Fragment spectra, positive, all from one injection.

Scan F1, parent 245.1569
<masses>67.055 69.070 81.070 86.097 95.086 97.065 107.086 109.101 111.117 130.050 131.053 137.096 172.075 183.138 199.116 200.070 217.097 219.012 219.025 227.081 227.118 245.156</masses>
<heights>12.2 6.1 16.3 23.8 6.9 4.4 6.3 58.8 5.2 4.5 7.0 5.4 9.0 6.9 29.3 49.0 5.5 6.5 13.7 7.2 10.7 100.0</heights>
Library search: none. No confident formula. Mass differences fit C2H6O to 199.116. Small ions: 111.117 C8H15+, 109.101 C8H13+, 97.065 C6H9O+, 95.086 C7H11+, 69.070 C5H9+. It comes off at 147 s.

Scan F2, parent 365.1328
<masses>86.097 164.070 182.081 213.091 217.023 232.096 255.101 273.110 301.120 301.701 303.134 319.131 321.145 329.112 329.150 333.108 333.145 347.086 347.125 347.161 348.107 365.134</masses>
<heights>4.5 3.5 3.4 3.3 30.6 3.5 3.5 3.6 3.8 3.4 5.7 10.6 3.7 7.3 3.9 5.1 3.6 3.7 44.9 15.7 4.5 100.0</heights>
Best ion formula, uncertain: C17H21N2O7+. (p = 0.73). It comes off at 171 s.
Fragment ions: 365.134 C17H21N2O7+ precursor | 347.125 C17H19N2O6+ | 333.108 C16H17N2O6+ | 321.145 C16H21N2O5+ | 303.134 C16H19N2O4+ | 232.096 C13H14NO3+ | 217.023 C7H7NO7+• | 213.091 C14H13O2+ | 182.081 C9H12NO3+ | 164.070 C9H10NO2+ | 86.097 C5H12N+

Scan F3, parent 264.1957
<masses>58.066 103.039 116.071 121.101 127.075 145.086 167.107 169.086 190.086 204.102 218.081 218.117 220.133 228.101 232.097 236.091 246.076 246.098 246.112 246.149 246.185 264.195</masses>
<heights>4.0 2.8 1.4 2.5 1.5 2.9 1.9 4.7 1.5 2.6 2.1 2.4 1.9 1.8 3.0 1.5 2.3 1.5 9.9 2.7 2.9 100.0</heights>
Composition C16H26NO2+; not identified further. A better scan would help confirm this. It comes off at 166 s.

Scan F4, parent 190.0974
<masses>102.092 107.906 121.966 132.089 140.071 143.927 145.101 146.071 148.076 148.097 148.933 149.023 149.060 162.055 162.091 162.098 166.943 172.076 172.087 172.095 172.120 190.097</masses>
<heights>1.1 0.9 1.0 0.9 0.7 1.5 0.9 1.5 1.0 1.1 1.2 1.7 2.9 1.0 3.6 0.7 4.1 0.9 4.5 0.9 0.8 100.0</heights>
Best ion formula, uncertain: C10H12N3O+. It comes off at 169 s.

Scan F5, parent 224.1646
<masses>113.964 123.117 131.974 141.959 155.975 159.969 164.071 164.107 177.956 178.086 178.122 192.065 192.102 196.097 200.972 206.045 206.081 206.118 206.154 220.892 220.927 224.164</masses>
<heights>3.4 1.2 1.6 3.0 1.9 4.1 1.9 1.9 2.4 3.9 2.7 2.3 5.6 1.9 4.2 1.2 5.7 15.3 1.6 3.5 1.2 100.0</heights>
Best ion formula, uncertain: C13H22NO2+. This spectrum alone may not be enough to confirm it. It comes off at 159 s.

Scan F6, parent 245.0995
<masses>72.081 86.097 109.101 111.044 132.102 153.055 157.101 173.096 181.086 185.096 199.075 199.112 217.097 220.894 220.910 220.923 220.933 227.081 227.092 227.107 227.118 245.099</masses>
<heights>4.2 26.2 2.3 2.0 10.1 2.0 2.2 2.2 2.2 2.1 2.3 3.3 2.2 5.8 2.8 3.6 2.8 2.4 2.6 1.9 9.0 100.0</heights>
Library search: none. No confident formula. Small ions: 157.101 C12H13+, 86.097 C5H12N+. Often a marker: 86.097 (leucine or isoleucine immonium); isomers are possible. It comes off at 166 s.

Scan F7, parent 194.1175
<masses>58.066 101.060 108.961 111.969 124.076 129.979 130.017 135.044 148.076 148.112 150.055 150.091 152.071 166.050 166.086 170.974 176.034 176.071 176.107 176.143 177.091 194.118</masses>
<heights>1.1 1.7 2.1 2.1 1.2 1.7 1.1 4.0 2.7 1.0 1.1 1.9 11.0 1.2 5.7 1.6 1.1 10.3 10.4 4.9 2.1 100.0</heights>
C11H16NO2+; most likely C11H15NO2 as [M+H]+. No structure assigned. (p = 0.82). It comes off at 164 s.
Fragment ions: 194.118 C11H16NO2+ precursor | 177.091 C11H13O2+ | 176.107 C11H14NO+ | 166.086 C9H12NO2+ | 152.071 C8H10NO2+ | 150.091 C9H12NO+ | 150.055 C8H8NO2+ | 148.112 C10H14N+ | 148.076 C9H10NO+ | 135.044 C8H7O2+ | 124.076 C7H10NO+ | 101.060 C5H9O2+ | 58.066 C3H8N+

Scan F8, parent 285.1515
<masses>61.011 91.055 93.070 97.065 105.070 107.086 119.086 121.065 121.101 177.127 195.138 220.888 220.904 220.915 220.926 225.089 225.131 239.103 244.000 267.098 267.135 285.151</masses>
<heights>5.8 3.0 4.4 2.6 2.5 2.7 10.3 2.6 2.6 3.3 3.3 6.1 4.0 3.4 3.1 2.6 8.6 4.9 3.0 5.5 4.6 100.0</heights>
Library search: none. No confident formula. Mass differences fit C2H4O2 to 225.131. Small ions: 121.101 C9H13+, 121.065 C8H9O+, 119.086 C9H11+, 107.086 C8H11+, 105.070 C8H9+, 97.065 C6H9O+, 93.070 C7H9+, 91.055 C7H7+. Often a marker: 91.055 (benzyl or tropylium); isomers are possible. It comes off at 157 s.

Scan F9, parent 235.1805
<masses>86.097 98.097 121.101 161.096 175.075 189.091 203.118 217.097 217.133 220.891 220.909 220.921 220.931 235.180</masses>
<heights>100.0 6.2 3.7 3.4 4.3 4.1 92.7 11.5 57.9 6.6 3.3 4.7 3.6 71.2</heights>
C14H23N2O+; most likely C14H22N2O as [M+H]+. No structure assigned. It comes off at 146 s.

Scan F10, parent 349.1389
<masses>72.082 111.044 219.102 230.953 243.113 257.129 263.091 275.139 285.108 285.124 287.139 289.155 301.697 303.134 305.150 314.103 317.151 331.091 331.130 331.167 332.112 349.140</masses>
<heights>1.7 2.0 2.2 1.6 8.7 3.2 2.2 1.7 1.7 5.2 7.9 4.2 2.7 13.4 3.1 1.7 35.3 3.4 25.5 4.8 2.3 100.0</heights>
Composition C17H21N2O6+; not identified further. (p = 0.96). It comes off at 149 s.
Fragment ions: 349.140 C17H21N2O6+ precursor | 331.130 C17H19N2O5+ | 314.103 C17H16NO5+ | 305.150 C16H21N2O4+ | 303.134 C16H19N2O4+ | 287.139 C16H19N2O3+ | 285.124 C16H17N2O3+ | 285.108 C12H17N2O6+ | 275.139 C15H19N2O3+ | 263.091 C14H15O5+ | 257.129 C15H17N2O2+ | 243.113 C14H15N2O2+ | 219.102 C13H15O3+ | 111.044 C6H7O2+ | 72.082 C4H10N+

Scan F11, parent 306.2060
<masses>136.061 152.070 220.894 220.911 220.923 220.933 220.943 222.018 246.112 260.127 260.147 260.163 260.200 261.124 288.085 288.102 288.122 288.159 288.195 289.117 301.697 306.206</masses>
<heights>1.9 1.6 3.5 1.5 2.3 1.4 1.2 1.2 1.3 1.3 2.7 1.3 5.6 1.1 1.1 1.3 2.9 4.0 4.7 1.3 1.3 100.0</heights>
C18H28NO3+; most likely C18H27NO3 as [M+H]+. No structure assigned. It comes off at 153 s.

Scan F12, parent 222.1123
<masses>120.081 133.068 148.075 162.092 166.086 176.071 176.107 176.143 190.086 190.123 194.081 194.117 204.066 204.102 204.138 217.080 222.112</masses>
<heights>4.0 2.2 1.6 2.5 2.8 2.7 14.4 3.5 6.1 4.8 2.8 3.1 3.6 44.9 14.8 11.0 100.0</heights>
C12H16NO3+; most likely C12H15NO3 as [M+H]+. No structure assigned. (p = 0.89). It comes off at 154 s.
Fragment ions: 222.112 C12H16NO3+ precursor | 204.102 C12H14NO2+ | 194.117 C11H16NO2+ | 194.081 C10H12NO3+ | 190.086 C11H12NO2+ | 176.107 C11H14NO+ | 176.071 C10H10NO2+ | 166.086 C9H12NO2+ | 162.092 C10H12NO+ | 120.081 C8H10N+

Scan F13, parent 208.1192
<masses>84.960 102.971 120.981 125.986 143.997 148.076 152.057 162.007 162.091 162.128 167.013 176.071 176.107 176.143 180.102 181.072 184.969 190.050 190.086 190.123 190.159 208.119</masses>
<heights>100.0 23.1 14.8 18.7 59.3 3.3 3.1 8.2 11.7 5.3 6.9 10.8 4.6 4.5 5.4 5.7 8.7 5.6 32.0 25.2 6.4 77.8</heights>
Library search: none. No confident formula. Small ions: 162.128 C11H16N+, 162.091 C10H12NO+. It comes off at 152 s.

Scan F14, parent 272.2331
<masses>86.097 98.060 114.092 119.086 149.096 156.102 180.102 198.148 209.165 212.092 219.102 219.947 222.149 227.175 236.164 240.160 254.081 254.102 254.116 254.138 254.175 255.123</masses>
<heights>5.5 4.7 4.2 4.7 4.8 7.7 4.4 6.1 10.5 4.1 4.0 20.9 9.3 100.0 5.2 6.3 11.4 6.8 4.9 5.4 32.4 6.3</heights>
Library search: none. No confident formula. Mass differences fit C2H7N to 227.175. Small ions: 156.102 C8H14NO2+. It comes off at 151 s.

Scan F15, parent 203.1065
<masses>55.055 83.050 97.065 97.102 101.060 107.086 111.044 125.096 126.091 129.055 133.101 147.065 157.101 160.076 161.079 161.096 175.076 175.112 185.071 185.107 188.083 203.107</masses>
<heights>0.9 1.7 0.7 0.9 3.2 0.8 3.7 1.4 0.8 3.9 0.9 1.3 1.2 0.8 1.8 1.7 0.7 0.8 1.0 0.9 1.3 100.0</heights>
Best ion formula, uncertain: C13H15O2+. (p = 0.53). It comes off at 155 s.
Fragment ions: 203.107 C13H15O2+ precursor | 188.083 C12H12O2+• | 175.112 C12H15O+ | 175.076 C11H11O2+ | 161.096 C11H13O+ | 157.101 C12H13+ | 133.101 C10H13+ | 111.044 C6H7O2+ | 107.086 C8H11+ | 101.060 C5H9O2+ | 97.065 C6H9O+ | 83.050 C5H7O+ | 55.055 C4H7+

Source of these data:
Source given for the study: Synechococcus and Environmental
Instrument: Q-Exactive HF
Preparation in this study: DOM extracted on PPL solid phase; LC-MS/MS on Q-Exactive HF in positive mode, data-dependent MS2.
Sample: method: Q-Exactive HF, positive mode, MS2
Study: InterLab DOM Comparison Lab 8 - Raw and mzML files
